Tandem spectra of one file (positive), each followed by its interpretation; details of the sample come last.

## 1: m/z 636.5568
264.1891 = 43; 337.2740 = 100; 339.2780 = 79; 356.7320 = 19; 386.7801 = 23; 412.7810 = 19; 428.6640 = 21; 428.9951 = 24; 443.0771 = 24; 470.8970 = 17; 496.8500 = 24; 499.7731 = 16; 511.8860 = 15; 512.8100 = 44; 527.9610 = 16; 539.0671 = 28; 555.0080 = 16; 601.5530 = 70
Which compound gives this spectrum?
Tentative composition C39H74NO5+. Retention 38.0 min.

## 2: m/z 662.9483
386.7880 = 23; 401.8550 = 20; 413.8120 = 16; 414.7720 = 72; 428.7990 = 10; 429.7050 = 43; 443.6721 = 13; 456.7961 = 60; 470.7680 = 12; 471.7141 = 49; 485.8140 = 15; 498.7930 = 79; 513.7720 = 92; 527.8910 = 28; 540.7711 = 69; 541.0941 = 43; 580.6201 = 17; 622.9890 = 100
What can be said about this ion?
Reads as inorganic or metal-containing ion. Retention 38.0 min.

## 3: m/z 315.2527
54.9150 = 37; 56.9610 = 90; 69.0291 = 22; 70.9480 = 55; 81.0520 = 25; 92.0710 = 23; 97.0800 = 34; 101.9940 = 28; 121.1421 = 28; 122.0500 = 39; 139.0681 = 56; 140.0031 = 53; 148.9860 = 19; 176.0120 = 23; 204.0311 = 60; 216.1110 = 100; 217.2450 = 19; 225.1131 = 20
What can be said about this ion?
Tentative composition C18H35O4+. A better scan would help confirm this. Some main peaks are unassigned, so the spectrum may be mixed. Retention 38.0 min.

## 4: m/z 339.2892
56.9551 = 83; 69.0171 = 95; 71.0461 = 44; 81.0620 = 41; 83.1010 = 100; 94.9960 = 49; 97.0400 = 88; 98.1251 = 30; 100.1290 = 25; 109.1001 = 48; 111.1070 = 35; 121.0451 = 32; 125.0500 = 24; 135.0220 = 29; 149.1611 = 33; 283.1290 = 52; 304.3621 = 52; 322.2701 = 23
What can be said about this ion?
Tentative composition C21H39O3+. May be an in-source fragment. Some main peaks are unassigned, so the spectrum may be mixed. Retention 38.0 min.

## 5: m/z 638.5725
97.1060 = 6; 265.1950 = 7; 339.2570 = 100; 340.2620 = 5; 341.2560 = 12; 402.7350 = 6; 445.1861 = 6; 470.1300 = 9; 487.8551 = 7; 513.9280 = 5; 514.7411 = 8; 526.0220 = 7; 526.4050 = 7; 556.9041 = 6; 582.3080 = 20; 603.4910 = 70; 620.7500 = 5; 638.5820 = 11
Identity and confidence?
Tentative composition C39H76NO5+. Retention 38.0 min.

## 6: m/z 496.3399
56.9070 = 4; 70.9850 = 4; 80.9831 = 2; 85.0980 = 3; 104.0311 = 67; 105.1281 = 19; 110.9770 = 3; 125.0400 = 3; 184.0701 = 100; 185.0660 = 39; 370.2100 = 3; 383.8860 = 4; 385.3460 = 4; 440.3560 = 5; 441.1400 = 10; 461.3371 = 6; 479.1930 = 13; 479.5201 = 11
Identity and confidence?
Tentative composition C24H51NO7P+. Retention 38.0 min.

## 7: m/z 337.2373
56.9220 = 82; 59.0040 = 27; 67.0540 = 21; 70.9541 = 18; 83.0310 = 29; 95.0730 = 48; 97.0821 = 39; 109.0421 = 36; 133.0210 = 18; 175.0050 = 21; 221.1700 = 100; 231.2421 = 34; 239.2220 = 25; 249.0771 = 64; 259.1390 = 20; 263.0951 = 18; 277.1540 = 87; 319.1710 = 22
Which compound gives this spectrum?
Tentative composition C20H33O4+. Some main peaks are unassigned, so the spectrum may be mixed. Retention 38.0 min.

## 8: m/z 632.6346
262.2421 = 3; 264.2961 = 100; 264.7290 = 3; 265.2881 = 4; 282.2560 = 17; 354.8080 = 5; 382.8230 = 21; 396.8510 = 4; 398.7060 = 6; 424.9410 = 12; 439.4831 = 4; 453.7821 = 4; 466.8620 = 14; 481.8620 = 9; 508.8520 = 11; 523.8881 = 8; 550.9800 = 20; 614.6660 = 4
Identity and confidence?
Reads as inorganic or metal-containing ion. Retention 38.0 min.

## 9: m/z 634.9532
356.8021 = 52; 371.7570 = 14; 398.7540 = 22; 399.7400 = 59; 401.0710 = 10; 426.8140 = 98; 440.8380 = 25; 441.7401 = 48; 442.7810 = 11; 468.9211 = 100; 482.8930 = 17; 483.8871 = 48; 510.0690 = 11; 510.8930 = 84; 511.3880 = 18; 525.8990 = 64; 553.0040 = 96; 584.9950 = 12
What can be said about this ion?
Reads as inorganic or metal-containing ion. Retention 38.0 min.

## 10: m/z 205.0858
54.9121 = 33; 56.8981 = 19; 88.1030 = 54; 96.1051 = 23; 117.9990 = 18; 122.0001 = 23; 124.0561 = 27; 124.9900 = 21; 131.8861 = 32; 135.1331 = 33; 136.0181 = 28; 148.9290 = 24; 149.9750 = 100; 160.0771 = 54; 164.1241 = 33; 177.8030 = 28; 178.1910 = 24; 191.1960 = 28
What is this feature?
Tentative composition C12H13O3+. Some main peaks are unassigned, so the spectrum may be mixed. Retention 38.0 min.

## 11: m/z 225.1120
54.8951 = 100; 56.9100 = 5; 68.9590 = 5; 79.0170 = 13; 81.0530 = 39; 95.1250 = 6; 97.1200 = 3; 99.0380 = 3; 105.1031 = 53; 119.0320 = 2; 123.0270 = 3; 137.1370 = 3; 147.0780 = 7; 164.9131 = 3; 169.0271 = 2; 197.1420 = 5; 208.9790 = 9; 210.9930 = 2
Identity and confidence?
The ion is C12H17O4+. A better scan would help confirm this. Retention 38.0 min.

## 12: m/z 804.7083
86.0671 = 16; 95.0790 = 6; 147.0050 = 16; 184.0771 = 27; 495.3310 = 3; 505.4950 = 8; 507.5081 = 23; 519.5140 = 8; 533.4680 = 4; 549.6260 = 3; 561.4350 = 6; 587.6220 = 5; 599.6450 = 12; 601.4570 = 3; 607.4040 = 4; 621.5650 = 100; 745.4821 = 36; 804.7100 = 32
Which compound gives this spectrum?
Tentative composition C50H94NO6+. Retention 38.0 min.

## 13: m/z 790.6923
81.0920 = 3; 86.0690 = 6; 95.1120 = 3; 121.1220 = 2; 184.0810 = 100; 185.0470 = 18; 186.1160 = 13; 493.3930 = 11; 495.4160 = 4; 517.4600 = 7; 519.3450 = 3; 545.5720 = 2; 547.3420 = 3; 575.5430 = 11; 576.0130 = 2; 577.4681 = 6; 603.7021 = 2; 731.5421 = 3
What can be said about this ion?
Tentative composition C49H92NO6+. Likely class: Glycerolipids. Retention 38.0 min.
Annotated peaks: m/z 184.0810 C5H14NO6+ | m/z 185.0470 C11H7NO2+• | m/z 517.4600 C34H61O3+

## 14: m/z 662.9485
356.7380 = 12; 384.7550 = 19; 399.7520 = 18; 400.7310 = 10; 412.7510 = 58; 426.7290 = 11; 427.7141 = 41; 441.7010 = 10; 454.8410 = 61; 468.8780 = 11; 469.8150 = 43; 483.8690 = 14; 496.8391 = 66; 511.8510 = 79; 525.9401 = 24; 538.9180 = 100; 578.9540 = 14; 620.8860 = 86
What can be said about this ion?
Reads as inorganic or metal-containing ion. Retention 38.0 min.

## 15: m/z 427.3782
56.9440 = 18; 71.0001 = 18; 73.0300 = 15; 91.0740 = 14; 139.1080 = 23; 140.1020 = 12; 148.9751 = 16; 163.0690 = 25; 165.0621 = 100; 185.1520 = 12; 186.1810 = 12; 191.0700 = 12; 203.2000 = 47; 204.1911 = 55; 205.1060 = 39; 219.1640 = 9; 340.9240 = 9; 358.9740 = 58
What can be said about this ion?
Tentative composition C26H51O4+. Some main peaks are unassigned, so the spectrum may be mixed. Retention 38.0 min.

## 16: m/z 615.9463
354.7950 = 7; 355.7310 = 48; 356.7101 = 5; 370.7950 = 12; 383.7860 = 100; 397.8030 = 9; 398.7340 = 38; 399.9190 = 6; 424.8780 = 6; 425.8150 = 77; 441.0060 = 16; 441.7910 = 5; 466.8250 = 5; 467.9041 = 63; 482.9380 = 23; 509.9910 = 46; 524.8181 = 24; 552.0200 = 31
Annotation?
Reads as inorganic or metal-containing ion. Retention 38.0 min.

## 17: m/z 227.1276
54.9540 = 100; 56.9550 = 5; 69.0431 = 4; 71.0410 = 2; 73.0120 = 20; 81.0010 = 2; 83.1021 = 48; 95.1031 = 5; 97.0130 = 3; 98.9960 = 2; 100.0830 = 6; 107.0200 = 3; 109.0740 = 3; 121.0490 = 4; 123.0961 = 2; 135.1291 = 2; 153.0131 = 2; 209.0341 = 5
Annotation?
The ion is C12H19O4+. A better scan would help confirm this. Some main peaks are unassigned, so the spectrum may be mixed. Retention 38.0 min.

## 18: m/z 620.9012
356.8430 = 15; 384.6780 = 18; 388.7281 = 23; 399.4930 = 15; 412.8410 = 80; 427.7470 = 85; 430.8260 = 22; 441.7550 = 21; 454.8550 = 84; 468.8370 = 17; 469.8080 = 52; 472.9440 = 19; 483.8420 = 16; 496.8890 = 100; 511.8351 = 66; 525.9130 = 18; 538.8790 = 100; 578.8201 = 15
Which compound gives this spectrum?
Reads as inorganic or metal-containing ion. Retention 38.0 min.

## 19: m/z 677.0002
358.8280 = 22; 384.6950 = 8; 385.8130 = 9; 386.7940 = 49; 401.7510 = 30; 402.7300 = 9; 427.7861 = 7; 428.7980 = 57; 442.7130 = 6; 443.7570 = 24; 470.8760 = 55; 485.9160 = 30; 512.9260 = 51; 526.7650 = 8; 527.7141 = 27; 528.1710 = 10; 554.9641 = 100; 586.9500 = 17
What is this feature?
Reads as inorganic or metal-containing ion. Retention 38.0 min.

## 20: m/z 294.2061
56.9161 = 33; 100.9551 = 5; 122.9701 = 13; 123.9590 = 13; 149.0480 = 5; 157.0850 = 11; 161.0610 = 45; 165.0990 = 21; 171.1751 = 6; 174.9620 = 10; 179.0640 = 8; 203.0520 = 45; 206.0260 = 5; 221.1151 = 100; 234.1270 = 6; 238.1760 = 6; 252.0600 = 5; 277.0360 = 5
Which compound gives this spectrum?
Tentative composition C17H28NO3+. Retention 38.1 min.

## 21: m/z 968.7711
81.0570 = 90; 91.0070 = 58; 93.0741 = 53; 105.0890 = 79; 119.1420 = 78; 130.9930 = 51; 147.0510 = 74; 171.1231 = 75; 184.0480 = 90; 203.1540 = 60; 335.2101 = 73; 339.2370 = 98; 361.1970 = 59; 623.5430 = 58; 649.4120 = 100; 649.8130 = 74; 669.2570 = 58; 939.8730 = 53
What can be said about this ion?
Tentative composition C63H102NO6+. Some main peaks are unassigned, so the spectrum may be mixed. Retention 38.0 min.

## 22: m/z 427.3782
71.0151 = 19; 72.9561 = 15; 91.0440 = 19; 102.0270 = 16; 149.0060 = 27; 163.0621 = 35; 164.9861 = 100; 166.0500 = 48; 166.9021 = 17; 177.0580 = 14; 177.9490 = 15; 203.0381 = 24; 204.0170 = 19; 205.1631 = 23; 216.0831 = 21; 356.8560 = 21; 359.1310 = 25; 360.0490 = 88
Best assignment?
The ion is C26H51O4+. A better scan would help confirm this. Some main peaks are unassigned, so the spectrum may be mixed. Retention 38.0 min.

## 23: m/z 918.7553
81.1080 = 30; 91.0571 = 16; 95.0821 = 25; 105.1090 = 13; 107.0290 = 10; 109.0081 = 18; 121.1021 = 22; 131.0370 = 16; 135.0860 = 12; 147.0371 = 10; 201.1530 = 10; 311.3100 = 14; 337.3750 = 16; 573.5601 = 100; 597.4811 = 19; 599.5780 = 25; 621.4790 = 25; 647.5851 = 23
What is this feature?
The ion is C59H100NO6+. Retention 38.0 min.

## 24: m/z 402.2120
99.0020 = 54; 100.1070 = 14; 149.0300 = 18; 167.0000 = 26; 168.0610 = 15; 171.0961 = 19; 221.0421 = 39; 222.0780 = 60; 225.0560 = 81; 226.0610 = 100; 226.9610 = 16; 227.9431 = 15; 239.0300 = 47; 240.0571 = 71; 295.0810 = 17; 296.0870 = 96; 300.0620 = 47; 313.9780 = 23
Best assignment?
Reads as siloxane background ion. A better scan would help confirm this. Retention 38.0 min.

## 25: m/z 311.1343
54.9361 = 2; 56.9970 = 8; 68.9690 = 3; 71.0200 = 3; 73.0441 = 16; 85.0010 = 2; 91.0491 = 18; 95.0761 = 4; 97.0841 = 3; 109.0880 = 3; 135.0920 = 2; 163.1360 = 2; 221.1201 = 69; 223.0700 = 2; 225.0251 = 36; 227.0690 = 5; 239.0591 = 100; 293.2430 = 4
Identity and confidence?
Reads as siloxane background ion. A better scan would help confirm this. Retention 38.0 min.

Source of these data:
Sample origin: Homo sapiens
Instrument: Orbitrap Eclipse
Material: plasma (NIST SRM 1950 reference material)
Method: MS/MS in quadrupole linear ion trap
Project: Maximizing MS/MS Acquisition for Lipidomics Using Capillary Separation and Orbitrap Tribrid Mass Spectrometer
